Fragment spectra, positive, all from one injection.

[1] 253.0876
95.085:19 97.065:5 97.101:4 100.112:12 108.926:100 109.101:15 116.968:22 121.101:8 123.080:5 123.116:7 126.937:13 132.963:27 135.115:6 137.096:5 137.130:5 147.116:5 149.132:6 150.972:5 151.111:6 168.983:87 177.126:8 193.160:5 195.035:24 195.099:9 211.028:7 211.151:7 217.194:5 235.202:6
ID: By mass alone: 151.111 C10H15O+, 149.132 C11H17+, 123.116 C9H15+, 121.101 C9H13+, 109.101 C8H13+, 95.085 C7H11+. Retention 22.7 min.

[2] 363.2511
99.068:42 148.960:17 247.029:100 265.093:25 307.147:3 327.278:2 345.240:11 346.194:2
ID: Ion formula C22H35O4+; adduct and structure open. This scan alone may not settle the call. Some main peaks are unassigned, so the spectrum may be mixed. Retention 22.8 min.

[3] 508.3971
289.139:4 307.192:47 367.352:2 421.392:3 445.353:100[C28H47NO3+•] 462.741:4 463.395:32 490.363:9 491.320:2
ID: Ion formula probably C30H54NO5+. This scan alone may not settle the call. Estimated probability 0.69. Retention 22.8 min.

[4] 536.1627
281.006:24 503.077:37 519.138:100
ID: Reads as siloxane background ion. This scan alone may not settle the call. Estimated probability 0.93. Retention 22.9 min.

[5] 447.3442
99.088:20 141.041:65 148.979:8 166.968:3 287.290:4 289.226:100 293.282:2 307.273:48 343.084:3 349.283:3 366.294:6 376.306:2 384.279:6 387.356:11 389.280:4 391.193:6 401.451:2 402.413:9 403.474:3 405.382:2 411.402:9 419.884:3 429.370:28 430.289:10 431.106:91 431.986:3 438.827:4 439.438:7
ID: Ion formula probably C28H47O4+. This scan alone may not settle the call. Some main peaks are unassigned, so the spectrum may be mixed. Retention 23.0 min.

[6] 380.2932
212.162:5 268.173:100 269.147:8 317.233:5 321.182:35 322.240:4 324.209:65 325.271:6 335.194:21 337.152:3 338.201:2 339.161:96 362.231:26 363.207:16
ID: Ion formula C26H38NO+; adduct and structure open. This scan alone may not settle the call. Some main peaks are unassigned, so the spectrum may be mixed. Retention 23.1 min.

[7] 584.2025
223.081:5[C9H11N4O3+] 229.138:2 283.276:2 297.225:4 311.344:7 355.180:3 356.080:2 357.096:9 371.057:35[C19H13ClFN2O3+] 372.102:37 373.089:100[C23H15ClFN2+] 447.223:3 449.162:2 485.389:2 503.527:6 521.183:35 524.403:5 538.764:4 539.388:11 565.761:4 566.496:12 567.462:12
ID: C29H32ClFN5O5+; most likely C29H31ClFN5O5 as [M+H]+. No structure assigned. This scan alone may not settle the call. Estimated probability 0.71. Retention 23.3 min.

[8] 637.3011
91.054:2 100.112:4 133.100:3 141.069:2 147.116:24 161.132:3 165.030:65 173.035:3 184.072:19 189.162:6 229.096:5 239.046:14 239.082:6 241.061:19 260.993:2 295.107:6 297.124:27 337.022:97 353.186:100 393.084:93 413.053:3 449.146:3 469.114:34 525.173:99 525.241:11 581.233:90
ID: By mass alone: 147.116 C11H15+. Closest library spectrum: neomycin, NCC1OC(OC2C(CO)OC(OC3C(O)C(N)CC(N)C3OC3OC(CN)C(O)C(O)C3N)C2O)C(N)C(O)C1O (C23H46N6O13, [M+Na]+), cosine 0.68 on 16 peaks; too weak to name it. Retention 23.3 min.

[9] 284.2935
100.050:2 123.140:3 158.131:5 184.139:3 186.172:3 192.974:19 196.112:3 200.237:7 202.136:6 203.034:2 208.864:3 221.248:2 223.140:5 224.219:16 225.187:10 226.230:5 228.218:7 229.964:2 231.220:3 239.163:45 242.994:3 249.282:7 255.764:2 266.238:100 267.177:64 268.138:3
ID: Ion formula probably C18H38NO+. Some main peaks are unassigned, so the spectrum may be mixed. Retention 23.3 min.

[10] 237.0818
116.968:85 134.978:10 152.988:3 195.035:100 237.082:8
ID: Probably not a sample metabolite as such: calcium adduct ion, CaC8H21O3S+. Estimated probability 0.93. Retention 23.3 min.

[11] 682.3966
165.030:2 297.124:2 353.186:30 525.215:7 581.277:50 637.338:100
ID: Mass differences fit C2H7N to 637.338. Retention 23.4 min.

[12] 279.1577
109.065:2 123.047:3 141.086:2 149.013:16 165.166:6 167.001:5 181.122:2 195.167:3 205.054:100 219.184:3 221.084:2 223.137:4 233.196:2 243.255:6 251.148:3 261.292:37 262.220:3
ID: Ion formula C16H23O4+; adduct and structure open. This scan alone may not settle the call. Some main peaks are unassigned, so the spectrum may be mixed. Retention 23.4 min.

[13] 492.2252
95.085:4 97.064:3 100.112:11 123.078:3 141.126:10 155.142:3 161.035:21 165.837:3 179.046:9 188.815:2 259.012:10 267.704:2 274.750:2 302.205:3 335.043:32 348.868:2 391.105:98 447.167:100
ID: Mass differences fit C2H7N to 447.167. By mass alone: 100.112 C6H14N+. Retention 23.6 min.

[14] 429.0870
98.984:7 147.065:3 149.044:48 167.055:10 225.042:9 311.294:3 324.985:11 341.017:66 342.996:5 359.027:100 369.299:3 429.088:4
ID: Reads as siloxane background ion. Estimated probability 0.95. Retention 23.8 min.

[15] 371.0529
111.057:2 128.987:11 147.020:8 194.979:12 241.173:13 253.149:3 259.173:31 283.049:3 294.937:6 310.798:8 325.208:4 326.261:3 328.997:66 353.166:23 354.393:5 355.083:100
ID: Reads as metal adduct ion. This scan alone may not settle the call. Estimated probability 0.68. Retention 23.9 min.

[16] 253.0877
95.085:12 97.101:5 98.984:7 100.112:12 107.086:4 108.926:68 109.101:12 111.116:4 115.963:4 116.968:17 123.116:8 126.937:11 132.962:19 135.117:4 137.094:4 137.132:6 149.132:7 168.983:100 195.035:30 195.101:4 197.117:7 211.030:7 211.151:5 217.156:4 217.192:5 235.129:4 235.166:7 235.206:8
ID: By mass alone: 149.132 C11H17+, 123.116 C9H15+, 109.101 C8H13+, 95.085 C7H11+. Retention 24.0 min.

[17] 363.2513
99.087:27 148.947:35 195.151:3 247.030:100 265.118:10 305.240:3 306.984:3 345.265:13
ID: Ion formula C22H35O4+; adduct and structure open. This scan alone may not settle the call. Some main peaks are unassigned, so the spectrum may be mixed. Retention 24.0 min.

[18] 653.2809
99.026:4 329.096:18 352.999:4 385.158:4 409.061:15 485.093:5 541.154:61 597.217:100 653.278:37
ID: Ranked ion formulas (unconfirmed): C29H49O14S+, score 0.23. Retention 24.1 min.

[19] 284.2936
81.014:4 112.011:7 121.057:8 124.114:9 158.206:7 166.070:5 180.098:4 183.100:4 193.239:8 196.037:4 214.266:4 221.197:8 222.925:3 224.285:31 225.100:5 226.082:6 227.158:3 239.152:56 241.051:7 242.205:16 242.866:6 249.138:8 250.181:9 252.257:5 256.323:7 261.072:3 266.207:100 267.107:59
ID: Ion formula probably C18H38NO+. Some main peaks are unassigned, so the spectrum may be mixed. Retention 24.2 min.

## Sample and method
Sample origin: Mus musculus
Instrument: LTQ Orbitrap Velos Pro
Sample metadata: method: lipidomics LC-MS/MS positive mode, LTQ Orbitrap Velos Pro; treatment: mock inoculation (PBS); material: lung; time: 7 days
Project: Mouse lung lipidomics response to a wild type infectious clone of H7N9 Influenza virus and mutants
Keywords: omics, lipidomics, H7N9
